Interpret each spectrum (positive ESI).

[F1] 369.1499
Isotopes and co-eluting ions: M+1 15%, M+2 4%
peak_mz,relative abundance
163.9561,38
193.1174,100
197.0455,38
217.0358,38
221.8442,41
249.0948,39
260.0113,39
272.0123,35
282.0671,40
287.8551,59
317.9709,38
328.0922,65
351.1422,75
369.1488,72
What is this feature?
Tentative composition C16H26NaO8+. This scan alone may not settle the call. Some main peaks are unassigned, so the spectrum may be mixed. Observed at 236 s. CE 15.

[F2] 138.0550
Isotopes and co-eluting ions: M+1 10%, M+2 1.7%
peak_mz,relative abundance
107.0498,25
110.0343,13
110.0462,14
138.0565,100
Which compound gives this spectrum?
Tentative composition C7H8NO2+. Observed at 60 s. CE 15.

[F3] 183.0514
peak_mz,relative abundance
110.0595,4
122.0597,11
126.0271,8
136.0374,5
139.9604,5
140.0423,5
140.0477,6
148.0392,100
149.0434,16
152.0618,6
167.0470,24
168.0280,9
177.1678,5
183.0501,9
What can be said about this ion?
[M+H]+ of C6H6N4O3; best candidate, uncertain: 7-Methyluric acid, Cn1c(=O)[nH]c2[nH]c(=O)[nH]c(=O)c21. This scan alone may not settle the call. Observed at 84 s. CE 15.
Structure candidates for C6H6N4O3 [M+H]+, most likely first: 7-Methyluric acid, Cn1c(=O)[nH]c2[nH]c(=O)[nH]c(=O)c21 53% | O=C1NC(O)C(=O)Nc2nc[nH]c21 4% | other 43%

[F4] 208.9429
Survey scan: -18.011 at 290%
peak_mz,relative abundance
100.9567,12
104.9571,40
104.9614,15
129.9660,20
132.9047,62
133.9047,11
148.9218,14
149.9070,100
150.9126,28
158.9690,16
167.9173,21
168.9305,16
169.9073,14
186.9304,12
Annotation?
Reads as inorganic or metal-containing ion. This scan alone may not settle the call. Observed at 27 s. CE 15.

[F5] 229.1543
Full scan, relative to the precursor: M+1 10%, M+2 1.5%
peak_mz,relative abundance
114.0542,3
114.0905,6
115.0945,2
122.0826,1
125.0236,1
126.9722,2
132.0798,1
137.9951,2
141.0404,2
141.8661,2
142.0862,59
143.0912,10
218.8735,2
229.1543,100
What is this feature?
[M]+ of C11H21N2O3; best candidate, uncertain: Tmap, CC(C(=O)N1CCCC1C(=O)[O-])[N+](C)(C)C. This scan alone may not settle the call. Observed at 82 s. CE 15.
Peak formulas, by exact mass: 114.0542: C5H8NO2+ | 114.0905: C6H12NO+ | 142.0862: C7H12NO2+ (loss of C4H9NO) | 229.1543: C11H21N2O3+ precursor
Structure candidates for C11H20N2O3 [M]+, most likely first: Tmap, CC(C(=O)N1CCCC1C(=O)[O-])[N+](C)(C)C 63% | other 37%

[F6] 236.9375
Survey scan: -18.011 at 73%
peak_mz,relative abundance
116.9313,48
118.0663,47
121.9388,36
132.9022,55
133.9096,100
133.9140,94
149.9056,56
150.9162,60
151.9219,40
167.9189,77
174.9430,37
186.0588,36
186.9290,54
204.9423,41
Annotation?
Reads as inorganic or metal-containing ion. This scan alone may not settle the call. Observed at 30 s. CE 15.

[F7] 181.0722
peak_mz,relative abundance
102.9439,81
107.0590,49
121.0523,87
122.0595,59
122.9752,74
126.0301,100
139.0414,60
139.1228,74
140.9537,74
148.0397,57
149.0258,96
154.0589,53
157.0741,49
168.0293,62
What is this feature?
Tentative composition C7H9N4O2+. This scan alone may not settle the call. Some main peaks are unassigned, so the spectrum may be mixed. The spectrum may be mixed. Observed at 72 s. CE 15.

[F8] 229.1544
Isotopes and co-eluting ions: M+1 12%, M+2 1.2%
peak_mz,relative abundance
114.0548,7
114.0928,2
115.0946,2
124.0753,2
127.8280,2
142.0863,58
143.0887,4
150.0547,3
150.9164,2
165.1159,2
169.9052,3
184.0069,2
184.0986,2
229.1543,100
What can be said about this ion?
[M+H]+ of C11H20N2O3; best candidate, uncertain: Tmap, CC(C(=O)N1CCCC1C(=O)[O-])[N+](C)(C)C. Observed at 66 s. CE 15.
Peak formulas, by exact mass: 114.0548: C5H8NO2+ | 142.0863: C7H12NO2+ (loss of C4H9NO) | 229.1543: C11H21N2O3+ precursor
Structure candidates for C11H20N2O3 [M+H]+, most likely first: Tmap, CC(C(=O)N1CCCC1C(=O)[O-])[N+](C)(C)C 68% | other 32%

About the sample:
Instrument: Waters SYNAPT G2-S
